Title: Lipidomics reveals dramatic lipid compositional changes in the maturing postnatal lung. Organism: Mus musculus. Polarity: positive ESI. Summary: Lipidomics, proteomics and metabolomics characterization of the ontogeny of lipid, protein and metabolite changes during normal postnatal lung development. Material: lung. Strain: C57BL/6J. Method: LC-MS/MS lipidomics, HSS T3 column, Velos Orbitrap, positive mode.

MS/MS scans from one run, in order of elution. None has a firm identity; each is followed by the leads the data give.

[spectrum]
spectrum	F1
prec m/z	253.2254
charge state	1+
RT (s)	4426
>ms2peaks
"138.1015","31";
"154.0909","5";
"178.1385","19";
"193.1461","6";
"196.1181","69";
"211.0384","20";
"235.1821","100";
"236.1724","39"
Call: Ion formula C15H29N2O+; adduct and structure open. This scan alone may not settle the call. Much of the strong signal is not assigned to this ion.

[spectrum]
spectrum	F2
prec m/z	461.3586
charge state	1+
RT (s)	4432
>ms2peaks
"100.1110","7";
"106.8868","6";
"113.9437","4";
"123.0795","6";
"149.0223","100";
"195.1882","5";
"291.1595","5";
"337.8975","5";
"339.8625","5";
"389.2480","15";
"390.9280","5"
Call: Main product ions: 149.0223 C8H5O3+, 123.0795 C8H11O+. Ion C29H49O4+, likely [M+H]+ of C29H48O4; structure open. Likely class: Benzene and substituted derivatives.
Chance of each structure for C29H48O4 [M+H]+: 0.18 1-O-decyl 2-O-undecyl benzene-1,2-dicarboxylate, CCCCCCCCCCCOC(=O)c1ccccc1C(=O)OCCCCCCCCCC | 0.09 2-henicosoxycarbonylbenzoic acid, CCCCCCCCCCCCCCCCCCCCCOC(=O)c1ccccc1C(=O)O | 0.73 other

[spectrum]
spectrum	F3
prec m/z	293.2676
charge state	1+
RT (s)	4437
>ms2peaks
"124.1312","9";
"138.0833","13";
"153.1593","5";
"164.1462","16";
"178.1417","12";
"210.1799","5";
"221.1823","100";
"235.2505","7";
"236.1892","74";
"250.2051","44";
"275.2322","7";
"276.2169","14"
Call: Ion formula C17H33N4+; adduct and structure open. This scan alone may not settle the call. Much of the strong signal is not assigned to this ion.

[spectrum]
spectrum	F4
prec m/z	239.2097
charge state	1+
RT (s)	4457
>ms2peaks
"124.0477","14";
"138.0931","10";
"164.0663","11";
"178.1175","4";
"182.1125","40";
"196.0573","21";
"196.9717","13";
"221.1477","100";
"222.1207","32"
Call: Ion formula C14H27N2O+; adduct and structure open. This scan alone may not settle the call. Much of the strong signal is not assigned to this ion.

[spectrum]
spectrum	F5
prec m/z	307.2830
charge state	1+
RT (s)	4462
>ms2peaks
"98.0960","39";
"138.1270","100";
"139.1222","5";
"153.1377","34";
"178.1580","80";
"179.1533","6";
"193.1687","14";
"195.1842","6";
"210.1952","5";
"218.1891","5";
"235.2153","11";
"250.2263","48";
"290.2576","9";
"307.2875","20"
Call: Tentatively CCC1CC(=NN=C2CC(C)(C)NC(C)(C)C2)CC(C)(C)N1 or a related isomer (C18H34N4, [M+H]+).
Chance of each structure for C18H34N4 [M+H]+: 0.22 CC1(C)CC(=NN=C2CC(C)(C)NC(C)(C)C2)CC(C)(C)N1 | 0.09 CCC1CC(=NN=C2CC(C)(C)NC(C)(C)C2)CC(C)(C)N1 | 0.69 other

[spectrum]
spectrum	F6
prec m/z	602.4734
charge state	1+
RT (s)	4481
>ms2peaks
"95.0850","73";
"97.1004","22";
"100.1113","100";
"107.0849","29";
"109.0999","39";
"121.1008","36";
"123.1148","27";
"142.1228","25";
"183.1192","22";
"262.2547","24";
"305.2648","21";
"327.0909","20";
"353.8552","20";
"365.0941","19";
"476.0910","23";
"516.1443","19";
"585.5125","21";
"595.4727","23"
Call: Assigned ions: 121.1008 C9H13+, 109.0999 C8H13+, 100.1113 C6H14N+, 95.0850 C7H11+. Ion formula probably C37H64NO5+.

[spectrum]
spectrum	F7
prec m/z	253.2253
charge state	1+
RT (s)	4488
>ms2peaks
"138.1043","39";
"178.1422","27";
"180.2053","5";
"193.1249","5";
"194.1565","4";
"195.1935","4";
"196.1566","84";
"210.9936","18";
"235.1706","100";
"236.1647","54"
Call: Ion formula C15H29N2O+; adduct and structure open. This scan alone may not settle the call. Much of the strong signal is not assigned to this ion.

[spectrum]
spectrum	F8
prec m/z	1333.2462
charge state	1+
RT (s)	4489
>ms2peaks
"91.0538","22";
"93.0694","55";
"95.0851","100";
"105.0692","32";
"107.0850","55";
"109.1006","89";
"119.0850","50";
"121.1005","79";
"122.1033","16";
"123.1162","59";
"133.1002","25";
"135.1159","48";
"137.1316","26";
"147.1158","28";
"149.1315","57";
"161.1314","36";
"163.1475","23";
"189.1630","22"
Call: By mass alone: 121.1005 C9H13+, 109.1006 C8H13+, 95.0851 C7H11+. No confident formula. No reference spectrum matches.

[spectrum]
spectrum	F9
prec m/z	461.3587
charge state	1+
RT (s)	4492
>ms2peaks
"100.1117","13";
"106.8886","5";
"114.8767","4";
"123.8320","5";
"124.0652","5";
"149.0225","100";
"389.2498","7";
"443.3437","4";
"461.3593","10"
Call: Ion formula probably C29H49O4+. This scan alone may not settle the call.
Chance of each structure for C29H48O4 [M+H]+: 0.10 1-O-decyl 2-O-undecyl benzene-1,2-dicarboxylate, CCCCCCCCCCCOC(=O)c1ccccc1C(=O)OCCCCCCCCCC | 0.04 1-O-decyl 2-O-(9-methyldecyl) benzene-1,2-dicarboxylate, CCCCCCCCCCOC(=O)c1ccccc1C(=O)OCCCCCCCCC(C)C | 0.04 2-O-heptan-2-yl 1-O-tetradecyl benzene-1,2-dicarboxylate, CCCCCCCCCCCCCCOC(=O)c1ccccc1C(=O)OC(C)CCCCC | 0.03 1-O-hexadecyl 2-O-(3-methylbutyl) benzene-1,2-dicarboxylate, CCCCCCCCCCCCCCCCOC(=O)c1ccccc1C(=O)OCCC(C)C | 0.79 other

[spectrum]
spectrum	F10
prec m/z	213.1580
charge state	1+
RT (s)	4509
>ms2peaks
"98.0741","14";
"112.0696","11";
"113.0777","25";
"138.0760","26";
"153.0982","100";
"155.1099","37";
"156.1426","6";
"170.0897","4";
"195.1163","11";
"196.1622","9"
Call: Ion formula C11H21N2O2+; adduct and structure open. This scan alone may not settle the call. Much of the strong signal is not assigned to this ion.

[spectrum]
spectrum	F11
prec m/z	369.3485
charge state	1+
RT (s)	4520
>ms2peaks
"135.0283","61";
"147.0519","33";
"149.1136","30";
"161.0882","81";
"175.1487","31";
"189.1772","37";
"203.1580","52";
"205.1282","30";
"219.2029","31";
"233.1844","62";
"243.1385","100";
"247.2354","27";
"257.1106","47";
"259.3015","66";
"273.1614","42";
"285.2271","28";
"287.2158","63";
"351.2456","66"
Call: Ion formula C27H45+; adduct and structure open. This scan alone may not settle the call. Much of the strong signal is not assigned to this ion.

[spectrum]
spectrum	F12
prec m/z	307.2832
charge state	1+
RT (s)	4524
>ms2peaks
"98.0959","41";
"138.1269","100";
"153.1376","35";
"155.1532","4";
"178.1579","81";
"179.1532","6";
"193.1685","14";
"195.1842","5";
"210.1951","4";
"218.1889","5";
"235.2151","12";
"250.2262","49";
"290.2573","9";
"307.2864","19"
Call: Assigned ions: 250.2262 C15H28N3+, 178.1579 C12H20N+, 138.1269 C9H16N+, 98.0959 C6H12N+. Tentatively CCC1CC(=NN=C2CC(C)(C)NC(C)(C)C2)CC(C)(C)N1 or a related isomer (C18H34N4, [M+H]+).
Chance of each structure for C18H34N4 [M+H]+: 0.22 CC1(C)CC(=NN=C2CC(C)(C)NC(C)(C)C2)CC(C)(C)N1 | 0.09 CCC1CC(=NN=C2CC(C)(C)NC(C)(C)C2)CC(C)(C)N1 | 0.69 other

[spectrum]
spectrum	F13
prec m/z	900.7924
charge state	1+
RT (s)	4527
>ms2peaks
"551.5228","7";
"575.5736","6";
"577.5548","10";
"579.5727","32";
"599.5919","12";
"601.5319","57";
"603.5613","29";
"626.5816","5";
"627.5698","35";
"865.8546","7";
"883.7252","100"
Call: Fragments: 627.5698 C42H75O3+, 626.5816 C42H76NO2+, 599.5919 C38H79O4+, 575.5736 C39H75O2+. Ion formula probably C57H106NO6+.

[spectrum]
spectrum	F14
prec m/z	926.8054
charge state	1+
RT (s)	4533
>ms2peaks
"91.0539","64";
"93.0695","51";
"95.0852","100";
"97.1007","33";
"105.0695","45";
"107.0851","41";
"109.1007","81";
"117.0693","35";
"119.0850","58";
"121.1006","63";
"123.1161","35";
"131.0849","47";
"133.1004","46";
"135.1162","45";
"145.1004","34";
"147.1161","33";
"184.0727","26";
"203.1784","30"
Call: Ion formula probably C59H108NO6+.

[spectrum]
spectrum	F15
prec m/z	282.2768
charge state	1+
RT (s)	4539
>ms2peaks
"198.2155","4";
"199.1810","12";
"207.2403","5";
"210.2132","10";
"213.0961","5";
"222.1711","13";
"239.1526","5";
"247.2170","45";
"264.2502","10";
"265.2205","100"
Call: Ion formula probably C18H36NO+. Much of the strong signal is not assigned to this ion.

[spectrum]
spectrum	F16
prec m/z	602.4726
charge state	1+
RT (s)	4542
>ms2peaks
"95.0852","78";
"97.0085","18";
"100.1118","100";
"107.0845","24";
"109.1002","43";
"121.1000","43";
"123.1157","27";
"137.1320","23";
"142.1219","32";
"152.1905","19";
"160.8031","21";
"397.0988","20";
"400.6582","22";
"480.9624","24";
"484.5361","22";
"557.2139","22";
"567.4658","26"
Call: Assigned ions: 100.1118 C6H14N+, 95.0852 C7H11+. Ion formula probably C37H64NO5+.
Chance of each structure for C37H63NO5 [M+H]+: 0.13 COC1CC23COCC(C)(C1OCC(C)(N)C(C)C)C2CCC1C3=CCC2(C)C(C(=O)O)C(C)(C(C)C(C)C)CCC12C | 0.04 CCC(N)(CC)COC1C(OC)CC23COCC1(C)C2CCC1C3=CCC2(C)C(C(=O)O)C(C)(C(C)C(C)C)CCC12C | 0.03 COC1CC23COCC(C)(C1OCC(N)C(C)(C)C)C2CCC1C3=CCC2(C)C(C(=O)O)C(C)(C(C)C(C)C)CCC12C | 0.80 other

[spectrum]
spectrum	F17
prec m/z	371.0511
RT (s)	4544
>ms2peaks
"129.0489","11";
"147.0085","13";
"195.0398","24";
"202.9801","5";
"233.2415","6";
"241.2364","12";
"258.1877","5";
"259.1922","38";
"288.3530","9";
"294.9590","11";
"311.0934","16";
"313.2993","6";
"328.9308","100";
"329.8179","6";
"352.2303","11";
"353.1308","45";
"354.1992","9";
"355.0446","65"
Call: Reads as metal adduct ion. This scan alone may not settle the call.

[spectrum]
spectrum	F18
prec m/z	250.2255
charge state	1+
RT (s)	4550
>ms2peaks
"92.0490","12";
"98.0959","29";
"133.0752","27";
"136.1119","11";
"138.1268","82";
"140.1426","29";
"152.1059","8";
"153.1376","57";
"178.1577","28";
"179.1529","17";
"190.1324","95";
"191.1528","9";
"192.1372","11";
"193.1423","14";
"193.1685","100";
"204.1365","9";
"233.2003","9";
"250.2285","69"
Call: By mass alone: 153.1376 C9H17N2+, 140.1426 C9H18N+, 138.1268 C9H16N+. No confident formula. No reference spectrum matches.

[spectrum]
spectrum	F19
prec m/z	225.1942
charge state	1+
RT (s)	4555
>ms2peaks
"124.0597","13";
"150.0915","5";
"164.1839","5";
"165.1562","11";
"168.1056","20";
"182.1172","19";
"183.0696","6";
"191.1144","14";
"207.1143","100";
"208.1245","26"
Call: Ion formula probably C13H25N2O+. Much of the strong signal is not assigned to this ion.

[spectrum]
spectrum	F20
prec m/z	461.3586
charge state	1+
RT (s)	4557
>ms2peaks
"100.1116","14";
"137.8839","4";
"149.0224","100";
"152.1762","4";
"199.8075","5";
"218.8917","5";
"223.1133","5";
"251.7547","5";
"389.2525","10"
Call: Ion C29H49O4+, likely [M+H]+ of C29H48O4; structure open. Likely class: Benzene and substituted derivatives. This scan alone may not settle the call.
Chance of each structure for C29H48O4 [M+H]+: 0.15 1-O-decyl 2-O-undecyl benzene-1,2-dicarboxylate, CCCCCCCCCCCOC(=O)c1ccccc1C(=O)OCCCCCCCCCC | 0.05 2-henicosoxycarbonylbenzoic acid, CCCCCCCCCCCCCCCCCCCCCOC(=O)c1ccccc1C(=O)O | 0.80 other

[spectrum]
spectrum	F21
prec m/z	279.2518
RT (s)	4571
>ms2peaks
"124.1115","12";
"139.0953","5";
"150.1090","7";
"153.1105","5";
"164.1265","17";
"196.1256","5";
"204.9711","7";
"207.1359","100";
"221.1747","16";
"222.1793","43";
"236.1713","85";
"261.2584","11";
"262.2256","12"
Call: Losses from the precursor: NH3 to 262.2256. Ion formula probably C16H31N4+. This scan alone may not settle the call. Much of the strong signal is not assigned to this ion.

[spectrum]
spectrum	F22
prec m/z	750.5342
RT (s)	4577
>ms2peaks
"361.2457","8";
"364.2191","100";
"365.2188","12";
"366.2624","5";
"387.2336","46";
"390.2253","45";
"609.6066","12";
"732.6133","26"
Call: Ion formula C43H77NO7P+; adduct and structure open. This scan alone may not settle the call.

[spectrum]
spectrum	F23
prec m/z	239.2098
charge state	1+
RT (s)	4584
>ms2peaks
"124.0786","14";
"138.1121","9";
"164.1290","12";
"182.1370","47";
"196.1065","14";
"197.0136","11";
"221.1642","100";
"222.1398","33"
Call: Ion formula C14H27N2O+; adduct and structure open. This scan alone may not settle the call. Much of the strong signal is not assigned to this ion.

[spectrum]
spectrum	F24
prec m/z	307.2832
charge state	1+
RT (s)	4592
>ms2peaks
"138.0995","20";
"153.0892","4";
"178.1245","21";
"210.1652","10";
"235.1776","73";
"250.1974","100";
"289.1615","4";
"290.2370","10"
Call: Ion formula C18H35N4+; adduct and structure open. This scan alone may not settle the call. Much of the strong signal is not assigned to this ion.

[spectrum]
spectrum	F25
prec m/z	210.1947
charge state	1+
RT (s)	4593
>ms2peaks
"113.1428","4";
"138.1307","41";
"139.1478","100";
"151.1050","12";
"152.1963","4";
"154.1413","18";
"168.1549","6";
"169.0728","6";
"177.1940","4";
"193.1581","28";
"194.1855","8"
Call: Ion C12H24N3+, likely [M+H]+ of C12H23N3; structure open. This scan alone may not settle the call.
